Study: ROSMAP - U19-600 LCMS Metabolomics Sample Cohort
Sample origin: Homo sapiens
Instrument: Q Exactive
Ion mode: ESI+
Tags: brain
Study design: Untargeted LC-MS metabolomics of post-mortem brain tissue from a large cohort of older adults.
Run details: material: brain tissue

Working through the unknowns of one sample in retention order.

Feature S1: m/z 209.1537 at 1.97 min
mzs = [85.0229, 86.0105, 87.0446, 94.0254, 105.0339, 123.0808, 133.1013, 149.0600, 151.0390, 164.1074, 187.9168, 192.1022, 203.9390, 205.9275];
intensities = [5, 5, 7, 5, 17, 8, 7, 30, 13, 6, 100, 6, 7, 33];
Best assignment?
Ion formula C13H21O2+; adduct and structure open. A better scan would help confirm this. Some main peaks are unassigned, so the spectrum may be mixed.

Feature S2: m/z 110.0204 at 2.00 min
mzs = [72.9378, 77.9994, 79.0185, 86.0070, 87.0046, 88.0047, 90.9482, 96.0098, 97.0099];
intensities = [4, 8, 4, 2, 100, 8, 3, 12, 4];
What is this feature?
Probably not a sample metabolite as such: magnesium adduct ion, MgC2H4N3O+.

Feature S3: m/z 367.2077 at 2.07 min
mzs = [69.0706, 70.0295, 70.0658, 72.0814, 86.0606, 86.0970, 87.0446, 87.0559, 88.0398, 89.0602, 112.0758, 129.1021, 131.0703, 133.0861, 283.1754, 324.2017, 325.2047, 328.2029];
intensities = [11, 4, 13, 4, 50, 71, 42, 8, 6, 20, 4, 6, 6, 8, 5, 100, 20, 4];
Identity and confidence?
Formula candidates: C15H31N2O8+ 0.28. Losses from the precursor: HNCO to 324.2017. By mass alone: 133.0861 C6H13O3+, 131.0703 C6H11O3+, 129.1021 C6H13N2O+, 89.0602 C4H9O2+, 88.0398 C3H6NO2+, 87.0559 C3H7N2O+, 87.0446 C4H7O2+, 86.0970 C5H12N+, 86.0606 C4H8NO+. Often a marker: 89.0602 (polyethylene glycol unit), 86.0970 (leucine or isoleucine immonium); isomers are possible.

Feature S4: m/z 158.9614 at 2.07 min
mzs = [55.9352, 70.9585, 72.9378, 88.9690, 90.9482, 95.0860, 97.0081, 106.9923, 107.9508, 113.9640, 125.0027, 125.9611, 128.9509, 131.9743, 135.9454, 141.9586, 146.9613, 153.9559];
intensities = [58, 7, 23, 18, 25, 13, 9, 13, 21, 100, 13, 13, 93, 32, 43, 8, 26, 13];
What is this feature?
Reads as inorganic or metal-containing ion.

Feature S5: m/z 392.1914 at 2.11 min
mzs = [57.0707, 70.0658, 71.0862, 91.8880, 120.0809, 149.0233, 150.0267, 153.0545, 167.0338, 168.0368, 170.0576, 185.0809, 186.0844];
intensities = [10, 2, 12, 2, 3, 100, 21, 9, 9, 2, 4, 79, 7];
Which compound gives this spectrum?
Ion formula probably C17H30NO9+.
Fragment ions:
57.0707: C4H9+
71.0862: C5H11+
149.0233: C8H5O3+
153.0545: C8H9O3+
167.0338: C8H7O4+
185.0809: C9H13O4+

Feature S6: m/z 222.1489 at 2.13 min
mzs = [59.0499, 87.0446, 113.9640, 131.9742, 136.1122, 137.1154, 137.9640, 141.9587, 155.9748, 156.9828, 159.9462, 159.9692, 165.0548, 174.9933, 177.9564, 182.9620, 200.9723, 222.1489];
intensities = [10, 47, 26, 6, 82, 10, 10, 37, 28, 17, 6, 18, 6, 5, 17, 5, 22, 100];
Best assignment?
Ion formula probably C13H20NO2+.

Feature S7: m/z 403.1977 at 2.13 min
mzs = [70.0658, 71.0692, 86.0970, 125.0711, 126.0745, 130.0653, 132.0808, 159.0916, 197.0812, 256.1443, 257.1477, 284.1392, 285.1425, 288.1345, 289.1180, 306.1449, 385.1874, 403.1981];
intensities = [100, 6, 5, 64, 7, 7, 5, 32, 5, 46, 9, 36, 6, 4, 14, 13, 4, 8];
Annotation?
Likely CC(O)C(NC(=O)C(Cc1c[nH]c2ccccc12)NC(=O)C1CCCN1)C(=O)O or a close isomer (C20H26N4O5, [M+H]+). Class: Carboxylic acids and derivatives.
Chance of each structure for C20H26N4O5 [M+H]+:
CC(O)C(NC(=O)C(Cc1c[nH]c2ccccc12)NC(=O)C1CCCN1)C(=O)O 75%
none of these 25%
Fragment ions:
70.0658: C4H8N+
86.0970: C5H12N+
125.0711: C6H9N2O+
130.0653: C9H8N+
132.0808: C9H10N+
159.0916: C10H11N2+
197.0812: C10H13O4+
256.1443: C15H18N3O+ loss of C5H9NO4
284.1392: C16H18N3O2+ loss of C4H9NO3
288.1345: C15H18N3O3+ loss of C5H9NO2
306.1449: C15H20N3O4+ loss of C5H7NO
385.1874: C20H25N4O4+ loss of H2O
403.1981: precursor

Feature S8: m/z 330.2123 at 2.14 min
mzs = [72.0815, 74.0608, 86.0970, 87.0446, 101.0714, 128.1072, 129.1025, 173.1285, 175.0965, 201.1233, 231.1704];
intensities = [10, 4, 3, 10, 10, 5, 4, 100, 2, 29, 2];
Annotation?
Ion formula probably C14H28N5O4+. The call may need more than this one scan.
Fragment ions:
72.0815: C4H10N+
74.0608: C3H8NO+
87.0446: C4H7O2+
101.0714: C4H9N2O+
128.1072: C7H14NO+
129.1025: C6H13N2O+
173.1285: C8H17N2O2+ loss of C6H11N3O2
201.1233: C9H17N2O3+ loss of C5H11N3O

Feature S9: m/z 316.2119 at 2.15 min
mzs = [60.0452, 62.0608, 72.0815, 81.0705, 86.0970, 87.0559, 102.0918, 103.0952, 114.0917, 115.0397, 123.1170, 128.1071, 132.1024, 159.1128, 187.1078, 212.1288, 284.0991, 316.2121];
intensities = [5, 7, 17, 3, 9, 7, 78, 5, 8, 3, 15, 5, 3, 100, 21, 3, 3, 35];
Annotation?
Ion formula probably C16H30NO5+. A better scan would help confirm this.

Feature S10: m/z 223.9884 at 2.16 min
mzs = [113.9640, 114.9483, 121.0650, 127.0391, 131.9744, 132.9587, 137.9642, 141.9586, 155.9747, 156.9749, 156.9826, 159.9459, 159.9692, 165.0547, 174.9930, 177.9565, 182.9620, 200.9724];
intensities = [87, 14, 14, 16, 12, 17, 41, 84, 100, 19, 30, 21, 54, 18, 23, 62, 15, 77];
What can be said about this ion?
Reads as inorganic or metal-containing ion.

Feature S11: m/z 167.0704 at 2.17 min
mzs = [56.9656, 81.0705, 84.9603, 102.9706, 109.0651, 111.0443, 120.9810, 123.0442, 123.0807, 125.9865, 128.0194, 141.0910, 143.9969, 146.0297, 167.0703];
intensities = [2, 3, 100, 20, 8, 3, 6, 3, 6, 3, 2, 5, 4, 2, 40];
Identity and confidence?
Ion formula C9H11O3+; adduct and structure open. Some main peaks are unassigned, so the spectrum may be mixed.

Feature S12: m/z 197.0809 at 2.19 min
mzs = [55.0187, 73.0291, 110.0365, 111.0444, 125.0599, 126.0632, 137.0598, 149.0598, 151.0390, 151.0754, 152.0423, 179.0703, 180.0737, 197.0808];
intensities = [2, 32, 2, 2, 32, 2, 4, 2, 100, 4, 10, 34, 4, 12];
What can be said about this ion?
Tentatively beta-Hydroxypropiovanillone, COc1cc(C(=O)CCO)ccc1O (C10H12O4, [M+H]+). Class: Organooxygen compounds.
Chance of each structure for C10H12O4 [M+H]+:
beta-Hydroxypropiovanillone, COc1cc(C(=O)CCO)ccc1O 57%
3-hydroxy-1-(3-hydroxy-4-methoxyphenyl)propan-1-one, COc1ccc(C(=O)CCO)cc1O 3%
none of these 40%
Fragment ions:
73.0291: C3H5O2+ loss of C7H8O2
125.0599: C7H9O2+ loss of C3H4O2
151.0390: C8H7O3+ loss of C2H6O
179.0703: C10H11O3+ loss of H2O
197.0808: precursor

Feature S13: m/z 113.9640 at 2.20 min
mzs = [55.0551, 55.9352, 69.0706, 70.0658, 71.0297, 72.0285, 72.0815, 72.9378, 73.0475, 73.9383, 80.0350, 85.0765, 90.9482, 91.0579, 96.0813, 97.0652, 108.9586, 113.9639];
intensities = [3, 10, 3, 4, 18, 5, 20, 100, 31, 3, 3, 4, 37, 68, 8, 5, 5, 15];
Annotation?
Probably not a sample metabolite as such: iron adduct ion, FeC2H4NO+.

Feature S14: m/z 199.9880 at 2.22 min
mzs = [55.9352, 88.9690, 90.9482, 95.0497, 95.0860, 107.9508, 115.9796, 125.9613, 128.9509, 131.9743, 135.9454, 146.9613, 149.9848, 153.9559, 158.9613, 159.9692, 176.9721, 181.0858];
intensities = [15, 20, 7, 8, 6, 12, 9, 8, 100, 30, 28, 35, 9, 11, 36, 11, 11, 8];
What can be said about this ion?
Reads as inorganic or metal-containing ion.

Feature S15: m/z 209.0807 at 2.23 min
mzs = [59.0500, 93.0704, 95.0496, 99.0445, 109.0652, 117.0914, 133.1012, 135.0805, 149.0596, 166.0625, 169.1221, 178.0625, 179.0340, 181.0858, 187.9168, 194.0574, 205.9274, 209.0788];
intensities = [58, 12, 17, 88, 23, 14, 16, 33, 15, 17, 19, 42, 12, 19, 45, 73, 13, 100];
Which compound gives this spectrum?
Losses from the precursor: CO to 181.0858, C2H4O2 to 149.0596, C2H2O3 to 135.0805. By mass alone: 135.0805 C9H11O+, 133.1012 C10H13+, 117.0914 C6H13O2+, 109.0652 C7H9O+, 99.0445 C5H7O2+, 95.0496 C6H7O+, 93.0704 C7H9+.

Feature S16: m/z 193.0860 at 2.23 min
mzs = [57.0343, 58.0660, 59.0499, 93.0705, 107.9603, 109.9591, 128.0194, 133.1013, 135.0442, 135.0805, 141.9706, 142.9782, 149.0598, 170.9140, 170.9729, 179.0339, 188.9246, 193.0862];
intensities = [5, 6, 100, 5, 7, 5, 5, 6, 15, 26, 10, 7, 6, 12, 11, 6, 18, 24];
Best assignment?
Ion formula C11H13O3+; adduct and structure open. A better scan would help confirm this.
Chance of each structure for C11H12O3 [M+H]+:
COc1cccc2c1OC2(C)C(C)=O 4%
3-methoxy-1a,6b-dimethyloxireno[2,3-b][1]benzofuran, COc1cccc2c1OC1(C)OC21C 3%
4,5-dimethoxy-2,3-dihydroinden-1-one, COc1ccc2c(c1OC)CCC2=O 3%
none of these 90%
Fragment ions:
57.0343: C3H5O+ loss of C8H8O2
59.0499: C3H7O+ loss of C8H6O2
93.0705: C7H9+ loss of C4H4O3
135.0442: C8H7O2+ loss of C3H6O
135.0805: C9H11O+ loss of C2H2O2
149.0598: C9H9O2+ loss of C2H4O
193.0862: precursor

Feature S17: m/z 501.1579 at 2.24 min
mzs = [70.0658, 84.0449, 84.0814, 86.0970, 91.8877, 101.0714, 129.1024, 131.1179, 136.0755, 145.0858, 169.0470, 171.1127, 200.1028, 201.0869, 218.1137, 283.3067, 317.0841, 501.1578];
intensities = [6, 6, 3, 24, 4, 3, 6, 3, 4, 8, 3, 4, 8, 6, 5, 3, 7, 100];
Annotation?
By mass alone: 145.0858 C7H13O3+, 131.1179 C6H15N2O+, 129.1024 C6H13N2O+, 101.0714 C4H9N2O+, 86.0970 C5H12N+, 84.0814 C5H10N+, 84.0449 C4H6NO+, 70.0658 C4H8N+. Often a marker: 86.0970 (leucine or isoleucine immonium), 84.0449 (glutamate or glutamine fragment), 70.0658 (proline immonium); isomers are possible.

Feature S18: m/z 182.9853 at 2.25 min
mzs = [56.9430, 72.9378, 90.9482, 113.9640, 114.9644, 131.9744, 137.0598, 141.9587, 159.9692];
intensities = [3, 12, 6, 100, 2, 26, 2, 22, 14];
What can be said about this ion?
Reads as inorganic or metal-containing ion.

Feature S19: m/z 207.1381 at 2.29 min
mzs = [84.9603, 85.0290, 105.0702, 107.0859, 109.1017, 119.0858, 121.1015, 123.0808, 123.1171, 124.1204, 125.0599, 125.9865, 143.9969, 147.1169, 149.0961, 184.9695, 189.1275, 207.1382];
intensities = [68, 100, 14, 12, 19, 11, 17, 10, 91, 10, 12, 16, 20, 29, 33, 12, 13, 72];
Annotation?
Likely formula C13H18O2 ([M+H]+, ion C13H19O2+).
Fragment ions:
85.0290: C4H5O2+ loss of C9H14
105.0702: C8H9+ loss of C5H10O2
107.0859: C8H11+ loss of C5H8O2
109.1017: C8H13+ loss of C5H6O2
119.0858: C9H11+ loss of C4H8O2
121.1015: C9H13+ loss of C4H6O2
123.0808: C8H11O+ loss of C5H8O
123.1171: C9H15+ loss of C4H4O2
125.0599: C7H9O2+ loss of C6H10
147.1169: C11H15+ loss of C2H4O2
149.0961: C10H13O+ loss of C3H6O
189.1275: C13H17O+ loss of H2O
207.1382: precursor

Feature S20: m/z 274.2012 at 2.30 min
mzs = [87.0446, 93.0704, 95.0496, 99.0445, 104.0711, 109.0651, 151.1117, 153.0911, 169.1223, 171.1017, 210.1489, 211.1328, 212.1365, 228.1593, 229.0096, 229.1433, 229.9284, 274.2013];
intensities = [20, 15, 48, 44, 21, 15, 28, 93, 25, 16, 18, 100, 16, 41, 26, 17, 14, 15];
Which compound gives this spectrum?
Ion formula probably C14H28NO4+.
Fragment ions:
87.0446: C4H7O2+ loss of C10H21NO2
93.0704: C7H9+ loss of C7H19NO4
95.0496: C6H7O+ loss of C8H21NO3
99.0445: C5H7O2+ loss of C9H21NO2
109.0651: C7H9O+ loss of C7H19NO3
169.1223: C10H17O2+ loss of C4H11NO2
171.1017: C9H15O3+ loss of C5H13NO
210.1489: C12H20NO2+ loss of C2H8O2
211.1328: C12H19O3+ loss of C2H9NO
228.1593: C12H22NO3+ loss of C2H6O
229.1433: C12H21O4+ loss of C2H7N
274.2013: precursor

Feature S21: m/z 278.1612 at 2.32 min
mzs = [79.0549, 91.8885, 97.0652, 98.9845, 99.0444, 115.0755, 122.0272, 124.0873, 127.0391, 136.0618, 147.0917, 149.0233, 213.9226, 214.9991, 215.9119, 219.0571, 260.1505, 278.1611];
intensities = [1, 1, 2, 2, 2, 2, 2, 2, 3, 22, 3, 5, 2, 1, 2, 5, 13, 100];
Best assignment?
Formula candidates: C13H20N5O2+ 0.86. Top candidate: [M+H]+ of C13H19N5O2. If C13H20N5O2+: peaks explained: 260.1505 C13H18N5O+, 147.0917 C9H11N2+, 136.0618 C5H6N5+, 124.0873 C6H10N3+, 115.0755 C6H11O2+, 99.0444 C5H7O2+, 97.0652 C6H9O+, 79.0549 C6H7+. Losses from the precursor: H2O to 260.1505.

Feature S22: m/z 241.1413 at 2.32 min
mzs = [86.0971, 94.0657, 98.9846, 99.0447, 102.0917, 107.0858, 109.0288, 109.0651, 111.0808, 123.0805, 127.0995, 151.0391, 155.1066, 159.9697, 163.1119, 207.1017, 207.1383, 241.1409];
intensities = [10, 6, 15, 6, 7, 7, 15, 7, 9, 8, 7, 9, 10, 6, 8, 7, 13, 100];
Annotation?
By mass alone: 102.0917 C5H12NO+, 94.0657 C6H8N+, 86.0971 C5H12N+.

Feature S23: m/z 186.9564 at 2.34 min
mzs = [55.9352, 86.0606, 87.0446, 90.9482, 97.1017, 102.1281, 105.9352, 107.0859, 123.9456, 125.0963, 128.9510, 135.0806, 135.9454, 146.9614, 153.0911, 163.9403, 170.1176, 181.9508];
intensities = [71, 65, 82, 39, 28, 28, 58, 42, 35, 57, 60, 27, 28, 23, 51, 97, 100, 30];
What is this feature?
Reads as inorganic or metal-containing ion.

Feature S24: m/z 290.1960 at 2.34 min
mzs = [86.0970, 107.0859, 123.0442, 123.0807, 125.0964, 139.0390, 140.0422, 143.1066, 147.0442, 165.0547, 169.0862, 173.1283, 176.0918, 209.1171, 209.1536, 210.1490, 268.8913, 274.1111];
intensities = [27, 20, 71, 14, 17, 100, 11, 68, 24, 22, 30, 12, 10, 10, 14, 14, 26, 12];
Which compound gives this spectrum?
Ion formula probably C14H28NO5+. A better scan would help confirm this.
Fragment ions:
86.0970: C5H12N+
107.0859: C8H11+ loss of C6H17NO5
123.0442: C7H7O2+ loss of C7H21NO3
123.0807: C8H11O+ loss of C6H17NO4
125.0964: C8H13O+ loss of C6H15NO4
139.0390: C7H7O3+ loss of C7H21NO2
143.1066: C8H15O2+ loss of C6H13NO3
147.0442: C9H7O2+ loss of C5H21NO3
176.0918: C7H14NO4+ loss of C7H14O
209.1171: C12H17O3+ loss of C2H11NO2
209.1536: C13H21O2+ loss of CH7NO3
210.1490: C12H20NO2+ loss of C2H8O3

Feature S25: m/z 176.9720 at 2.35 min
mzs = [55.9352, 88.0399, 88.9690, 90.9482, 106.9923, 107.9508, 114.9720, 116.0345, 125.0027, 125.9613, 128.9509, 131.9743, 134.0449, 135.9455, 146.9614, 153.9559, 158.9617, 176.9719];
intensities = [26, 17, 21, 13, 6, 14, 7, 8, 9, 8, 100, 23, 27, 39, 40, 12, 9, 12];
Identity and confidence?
Reads as inorganic or metal-containing ion.
